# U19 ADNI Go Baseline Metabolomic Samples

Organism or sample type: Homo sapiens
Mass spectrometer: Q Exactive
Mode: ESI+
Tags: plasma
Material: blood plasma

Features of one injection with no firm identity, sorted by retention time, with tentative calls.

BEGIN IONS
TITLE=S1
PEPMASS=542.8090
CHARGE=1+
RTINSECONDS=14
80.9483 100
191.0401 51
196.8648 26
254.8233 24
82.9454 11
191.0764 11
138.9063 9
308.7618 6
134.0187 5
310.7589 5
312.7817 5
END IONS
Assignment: Reads as inorganic or metal-containing ion.

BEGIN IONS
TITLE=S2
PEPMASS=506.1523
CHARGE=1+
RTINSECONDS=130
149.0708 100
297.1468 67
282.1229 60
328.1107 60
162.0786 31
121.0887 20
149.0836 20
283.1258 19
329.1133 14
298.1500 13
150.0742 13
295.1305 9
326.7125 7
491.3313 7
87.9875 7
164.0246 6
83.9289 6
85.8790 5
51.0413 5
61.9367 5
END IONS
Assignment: Candidate ion formulas, none certain: C24H25N3NaO8+, score 0.14.

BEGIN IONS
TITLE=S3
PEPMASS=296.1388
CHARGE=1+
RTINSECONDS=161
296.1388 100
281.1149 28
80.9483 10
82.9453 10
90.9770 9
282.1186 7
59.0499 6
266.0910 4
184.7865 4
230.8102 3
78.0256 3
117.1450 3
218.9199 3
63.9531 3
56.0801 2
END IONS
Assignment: Ion C17H18N3O2+, likely [M+H]+ of C17H17N3O2; structure open.

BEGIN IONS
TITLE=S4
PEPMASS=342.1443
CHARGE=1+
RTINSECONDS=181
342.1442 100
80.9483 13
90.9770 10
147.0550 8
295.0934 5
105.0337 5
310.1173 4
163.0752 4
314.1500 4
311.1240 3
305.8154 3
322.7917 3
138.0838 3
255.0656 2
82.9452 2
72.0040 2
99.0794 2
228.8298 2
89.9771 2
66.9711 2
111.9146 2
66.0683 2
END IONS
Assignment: Losses from the precursor: CO to 314.1500. By mass alone: 147.0550 C8H7N2O+.

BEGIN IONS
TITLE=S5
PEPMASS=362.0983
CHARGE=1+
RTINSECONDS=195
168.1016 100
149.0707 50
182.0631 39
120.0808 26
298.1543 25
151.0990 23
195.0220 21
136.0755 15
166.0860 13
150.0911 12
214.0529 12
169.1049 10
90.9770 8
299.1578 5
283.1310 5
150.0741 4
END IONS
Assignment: By mass alone: 150.0911 C9H12NO+, 136.0755 C8H10NO+, 120.0808 C8H10N+. Commonly read as 136.0755 (tyrosine immonium), 120.0808 (phenylalanine immonium), though other structures fit. Candidate ion formulas, none certain: C17H20N3O2S2+, score 0.75. If right, neutral C17H19N3O2S2, [M+H]+.

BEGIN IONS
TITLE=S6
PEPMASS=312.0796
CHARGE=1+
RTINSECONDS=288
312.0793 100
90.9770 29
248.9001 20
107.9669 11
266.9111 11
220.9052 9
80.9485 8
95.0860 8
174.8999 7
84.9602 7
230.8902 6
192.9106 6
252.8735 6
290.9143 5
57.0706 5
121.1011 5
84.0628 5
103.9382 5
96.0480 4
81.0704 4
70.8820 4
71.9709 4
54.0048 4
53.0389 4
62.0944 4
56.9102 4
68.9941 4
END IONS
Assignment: By mass alone: 95.0860 C7H11+, 53.0389 C4H5+.
